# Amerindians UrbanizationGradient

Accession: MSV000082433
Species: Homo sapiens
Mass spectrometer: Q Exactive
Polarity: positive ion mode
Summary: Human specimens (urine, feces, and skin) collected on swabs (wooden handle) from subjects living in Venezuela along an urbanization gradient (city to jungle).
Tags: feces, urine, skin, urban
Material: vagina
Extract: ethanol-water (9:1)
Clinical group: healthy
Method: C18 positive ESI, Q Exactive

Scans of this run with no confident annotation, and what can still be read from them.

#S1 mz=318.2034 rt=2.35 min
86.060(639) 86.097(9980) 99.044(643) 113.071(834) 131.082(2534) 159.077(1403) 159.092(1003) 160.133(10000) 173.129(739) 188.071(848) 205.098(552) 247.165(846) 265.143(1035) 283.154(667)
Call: Candidate ion formulas, none certain: C14H28N3O5+ (93% of fragment height). The first would be C14H27N3O5 as [M+H]+. If C14H28N3O5+: fragments: 160.133 C8H18NO2+, 86.097 C5H12N+.

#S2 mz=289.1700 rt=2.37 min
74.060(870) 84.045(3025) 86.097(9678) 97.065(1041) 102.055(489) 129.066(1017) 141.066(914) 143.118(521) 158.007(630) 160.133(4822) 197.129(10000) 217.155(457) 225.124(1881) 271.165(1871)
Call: Small ions: 141.066 C6H9N2O2+, 129.066 C5H9N2O2+, 86.097 C5H12N+, 84.045 C4H6NO+, 74.060 C3H8NO+.

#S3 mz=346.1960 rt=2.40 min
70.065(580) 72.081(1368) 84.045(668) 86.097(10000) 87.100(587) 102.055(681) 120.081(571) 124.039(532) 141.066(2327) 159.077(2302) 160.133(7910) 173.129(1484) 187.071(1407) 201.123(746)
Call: Small ions: 141.066 C6H9N2O2+, 120.081 C8H10N+, 102.055 C4H8NO2+, 86.097 C5H12N+, 84.045 C4H6NO+, 72.081 C4H10N+, 70.065 C4H8N+.

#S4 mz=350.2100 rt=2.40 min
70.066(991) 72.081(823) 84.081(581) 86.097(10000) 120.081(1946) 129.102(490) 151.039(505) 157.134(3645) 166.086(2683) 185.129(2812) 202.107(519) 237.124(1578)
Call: Fragment formulas: 185.129 C9H17N2O2+, 157.134 C8H17N2O+, 86.097 C5H12N+. [M+H]+ of C18H27N3O4; probably Ile-Ala-Phe, CCC(C)C(N)C(=O)NC(C)C(=O)NC(Cc1ccccc1)C(=O)O or a near isomer. (p = 0.71).
Possible structures for C18H27N3O4 [M+H]+ (probability): Ile-Ala-Phe, CCC(C)C(N)C(=O)NC(C)C(=O)NC(Cc1ccccc1)C(=O)O 0.71 | Leu-Ala-Phe, CC(C)CC(N)C(=O)NC(C)C(=O)NC(Cc1ccccc1)C(=O)O 0.06 | not listed 0.23

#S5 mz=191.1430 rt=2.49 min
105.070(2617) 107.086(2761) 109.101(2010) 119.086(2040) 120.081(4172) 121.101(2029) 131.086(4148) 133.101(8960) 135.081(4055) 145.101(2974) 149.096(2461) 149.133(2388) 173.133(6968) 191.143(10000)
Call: Neutral losses: H2O to 173.133, C3H6 to 149.096, C2H6O to 145.101, C4H8 to 135.081. Small ions: 173.133 C13H17+, 149.133 C11H17+, 145.101 C11H13+, 131.086 C10H11+, 120.081 C8H10N+, 119.086 C9H11+, 107.086 C8H11+, 105.070 C8H9+.

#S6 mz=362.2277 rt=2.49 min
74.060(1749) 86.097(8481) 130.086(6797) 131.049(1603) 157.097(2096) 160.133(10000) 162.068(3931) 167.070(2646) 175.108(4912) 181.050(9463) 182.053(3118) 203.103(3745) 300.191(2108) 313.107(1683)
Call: Small ions: 86.097 C5H12N+, 74.060 C3H8NO+.

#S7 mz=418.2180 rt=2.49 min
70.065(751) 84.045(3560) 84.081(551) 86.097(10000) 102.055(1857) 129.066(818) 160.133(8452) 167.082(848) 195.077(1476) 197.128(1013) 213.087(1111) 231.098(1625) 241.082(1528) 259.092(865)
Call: Small ions: 129.066 C5H9N2O2+, 102.055 C4H8NO2+, 86.097 C5H12N+, 84.081 C5H10N+, 84.045 C4H6NO+, 70.065 C4H8N+. Candidate ion formulas, none certain: C18H32N3O8+ (100% of fragment height).

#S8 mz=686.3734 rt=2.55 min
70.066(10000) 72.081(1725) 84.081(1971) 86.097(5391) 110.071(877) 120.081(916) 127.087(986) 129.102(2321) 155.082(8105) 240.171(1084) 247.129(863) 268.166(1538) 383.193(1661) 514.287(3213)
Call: Small ions: 120.081 C8H10N+, 86.097 C5H12N+, 84.081 C5H10N+, 72.081 C4H10N+, 70.066 C4H8N+.

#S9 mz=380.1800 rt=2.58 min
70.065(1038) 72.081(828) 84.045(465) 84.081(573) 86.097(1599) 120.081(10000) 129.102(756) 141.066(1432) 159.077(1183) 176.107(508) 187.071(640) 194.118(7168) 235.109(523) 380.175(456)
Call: Best ion formula, uncertain: C18H26N3O6+. This ion alone may not settle the call. (p = 0.78)

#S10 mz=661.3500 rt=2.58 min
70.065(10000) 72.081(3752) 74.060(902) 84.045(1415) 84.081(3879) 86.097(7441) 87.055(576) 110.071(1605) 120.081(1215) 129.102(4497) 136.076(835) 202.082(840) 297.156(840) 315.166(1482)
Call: Main product ions: 129.102 C6H13N2O+, 86.097 C5H12N+, 84.081 C5H10N+, 70.065 C4H8N+. Best ion formula, uncertain: C30H50N6NaO9+. (p = 0.69)

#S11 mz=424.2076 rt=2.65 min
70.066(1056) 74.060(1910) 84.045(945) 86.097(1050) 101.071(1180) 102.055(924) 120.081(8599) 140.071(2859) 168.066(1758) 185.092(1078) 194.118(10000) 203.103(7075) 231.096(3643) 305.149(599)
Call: Small ions: 120.081 C8H10N+, 102.055 C4H8NO2+, 101.071 C4H9N2O+, 86.097 C5H12N+, 84.045 C4H6NO+, 74.060 C3H8NO+, 70.066 C4H8N+. Candidate ion formulas, none certain: C20H30N3O7+ (93% of fragment height).

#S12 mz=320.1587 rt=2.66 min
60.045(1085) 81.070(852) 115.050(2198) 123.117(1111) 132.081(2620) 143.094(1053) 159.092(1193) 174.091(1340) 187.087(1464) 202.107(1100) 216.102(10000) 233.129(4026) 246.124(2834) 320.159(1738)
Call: Candidate ion formulas, none certain: C16H22N3O4+ (100% of fragment height). The first would be C16H21N3O4 as [M+H]+. If C16H22N3O4+: peaks explained: 246.124 C13H16N3O2+, 233.129 C13H17N2O2+, 216.102 C13H14NO2+, 132.081 C9H10N+.

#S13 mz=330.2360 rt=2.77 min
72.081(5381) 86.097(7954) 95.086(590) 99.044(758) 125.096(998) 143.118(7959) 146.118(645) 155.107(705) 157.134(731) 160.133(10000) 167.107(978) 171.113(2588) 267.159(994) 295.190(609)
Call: Small ions: 95.086 C7H11+, 86.097 C5H12N+, 72.081 C4H10N+.

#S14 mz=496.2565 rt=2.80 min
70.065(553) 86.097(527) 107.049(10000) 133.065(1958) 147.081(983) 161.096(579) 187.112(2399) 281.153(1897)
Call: Best ion formula, uncertain: C25H38NO9+. This ion alone may not settle the call. (p = 0.53)

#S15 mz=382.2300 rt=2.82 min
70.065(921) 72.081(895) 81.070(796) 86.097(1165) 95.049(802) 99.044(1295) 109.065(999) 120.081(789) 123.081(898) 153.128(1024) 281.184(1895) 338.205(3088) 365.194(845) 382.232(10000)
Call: Ion C17H33N3NaO5+, likely [M+Na]+ of C17H33N3O5; structure open. This ion alone may not settle the call. (p = 0.72)

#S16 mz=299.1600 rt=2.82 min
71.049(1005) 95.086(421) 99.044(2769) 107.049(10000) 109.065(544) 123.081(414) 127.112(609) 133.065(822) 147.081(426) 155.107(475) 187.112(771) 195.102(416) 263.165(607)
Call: Best ion formula, uncertain: C17H24NaO3+. This ion alone may not settle the call. (p = 0.62)

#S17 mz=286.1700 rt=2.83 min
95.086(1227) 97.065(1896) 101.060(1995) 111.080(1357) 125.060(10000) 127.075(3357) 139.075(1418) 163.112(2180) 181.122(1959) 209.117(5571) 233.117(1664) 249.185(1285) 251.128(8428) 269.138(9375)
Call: Small ions: 95.086 C7H11+.

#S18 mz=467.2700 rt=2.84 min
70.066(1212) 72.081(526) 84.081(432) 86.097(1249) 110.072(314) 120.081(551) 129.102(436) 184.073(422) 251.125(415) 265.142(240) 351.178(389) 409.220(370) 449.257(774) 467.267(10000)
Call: Small ions: 120.081 C8H10N+, 86.097 C5H12N+, 84.081 C5H10N+, 72.081 C4H10N+, 70.066 C4H8N+.

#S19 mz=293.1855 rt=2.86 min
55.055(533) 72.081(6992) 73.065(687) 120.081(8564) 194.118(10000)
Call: Assigned ions: 194.118 C11H16NO2+, 120.081 C8H10N+, 72.081 C4H10N+. [M+H]+ of C16H24N2O3; probably CCOC(=O)C(Cc1ccccc1)NC(=O)C(N)C(C)C or a near isomer. Class: Carboxylic acids and derivatives. (p = 0.73).
Possible structures for C16H24N2O3 [M+H]+ (probability): CCOC(=O)C(Cc1ccccc1)NC(=O)C(N)C(C)C 0.73 | not listed 0.27

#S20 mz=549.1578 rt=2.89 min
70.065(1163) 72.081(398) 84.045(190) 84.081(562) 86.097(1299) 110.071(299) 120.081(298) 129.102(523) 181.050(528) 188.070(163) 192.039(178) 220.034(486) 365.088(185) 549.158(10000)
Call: Small ions: 120.081 C8H10N+, 86.097 C5H12N+, 84.081 C5H10N+, 84.045 C4H6NO+, 72.081 C4H10N+, 70.065 C4H8N+.

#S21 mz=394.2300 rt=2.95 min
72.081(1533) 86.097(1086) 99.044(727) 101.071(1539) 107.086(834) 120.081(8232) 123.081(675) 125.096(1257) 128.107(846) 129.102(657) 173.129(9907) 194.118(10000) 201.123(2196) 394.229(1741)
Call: Small ions: 120.081 C8H10N+, 107.086 C8H11+, 101.071 C4H9N2O+, 99.044 C5H7O2+, 86.097 C5H12N+, 72.081 C4H10N+. Candidate ion formulas, none certain: C15H32N5O7+ (100% of fragment height).

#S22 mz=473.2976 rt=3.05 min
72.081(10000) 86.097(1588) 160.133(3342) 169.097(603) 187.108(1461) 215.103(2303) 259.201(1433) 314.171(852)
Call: Small ions: 86.097 C5H12N+, 72.081 C4H10N+.

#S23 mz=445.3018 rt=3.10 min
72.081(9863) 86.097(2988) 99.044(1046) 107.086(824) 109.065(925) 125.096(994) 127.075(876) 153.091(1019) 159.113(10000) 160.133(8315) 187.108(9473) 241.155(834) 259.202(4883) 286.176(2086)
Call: Small ions: 107.086 C8H11+, 86.097 C5H12N+, 72.081 C4H10N+. Candidate ion formulas, none certain: C21H41N4O6+ (100% of fragment height).

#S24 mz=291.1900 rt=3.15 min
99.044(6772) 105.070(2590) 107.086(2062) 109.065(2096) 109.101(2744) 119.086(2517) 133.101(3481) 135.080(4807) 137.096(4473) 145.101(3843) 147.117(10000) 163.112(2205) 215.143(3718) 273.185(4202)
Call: Small ions: 147.117 C11H15+, 145.101 C11H13+, 119.086 C9H11+, 109.101 C8H13+, 107.086 C8H11+, 105.070 C8H9+. Candidate ion formulas, none certain: C13H27N2O5+ (81% of fragment height).

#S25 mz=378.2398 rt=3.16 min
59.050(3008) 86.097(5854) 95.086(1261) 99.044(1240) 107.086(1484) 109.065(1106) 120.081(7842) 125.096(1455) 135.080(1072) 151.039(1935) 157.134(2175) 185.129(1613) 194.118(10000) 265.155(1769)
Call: Small ions: 120.081 C8H10N+, 107.086 C8H11+, 95.086 C7H11+, 86.097 C5H12N+, 59.050 C3H7O+. Candidate ion formulas, none certain: C20H32N3O4+ (100% of fragment height).

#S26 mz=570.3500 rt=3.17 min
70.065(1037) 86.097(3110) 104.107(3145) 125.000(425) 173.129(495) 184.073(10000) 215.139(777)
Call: Small ions: 104.107 C5H14NO+, 86.097 C5H12N+, 70.065 C4H8N+.

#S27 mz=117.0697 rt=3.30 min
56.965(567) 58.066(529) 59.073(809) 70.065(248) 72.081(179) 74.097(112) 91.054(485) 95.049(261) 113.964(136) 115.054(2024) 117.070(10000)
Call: Small ions: 115.054 C9H7+, 91.054 C7H7+.

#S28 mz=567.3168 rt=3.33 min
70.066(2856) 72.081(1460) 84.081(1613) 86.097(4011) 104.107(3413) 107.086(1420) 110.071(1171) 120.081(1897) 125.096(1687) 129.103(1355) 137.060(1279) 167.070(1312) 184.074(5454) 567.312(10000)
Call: Small ions: 129.103 C6H13N2O+, 120.081 C8H10N+, 107.086 C8H11+, 104.107 C5H14NO+, 86.097 C5H12N+, 84.081 C5H10N+, 72.081 C4H10N+, 70.066 C4H8N+.

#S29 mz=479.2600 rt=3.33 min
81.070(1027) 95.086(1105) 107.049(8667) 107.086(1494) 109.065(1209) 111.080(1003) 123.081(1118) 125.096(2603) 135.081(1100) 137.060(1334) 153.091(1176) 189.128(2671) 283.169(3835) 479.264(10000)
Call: Candidate ion formulas, none certain: C21H39N2O10+ (100% of fragment height). If C21H39N2O10+: main product ions: 283.169 C19H23O2+, 189.128 C13H17O+, 137.060 C8H9O2+, 109.065 C7H9O+, 107.086 C8H11+, 107.049 C7H7O+.
